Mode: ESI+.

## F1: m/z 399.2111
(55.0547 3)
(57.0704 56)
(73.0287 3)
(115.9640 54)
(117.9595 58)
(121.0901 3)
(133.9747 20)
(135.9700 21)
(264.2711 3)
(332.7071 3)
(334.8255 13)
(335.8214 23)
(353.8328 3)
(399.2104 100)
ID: No confident match or formula. Observed at 521 s.

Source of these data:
Source given for the study: food fermentation metagenome
Mass spectrometer: Q Exactive
Preparation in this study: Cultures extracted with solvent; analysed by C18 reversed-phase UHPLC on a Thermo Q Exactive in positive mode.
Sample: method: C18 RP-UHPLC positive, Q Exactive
Data set: cheese cultures - Jan 2018
MassIVE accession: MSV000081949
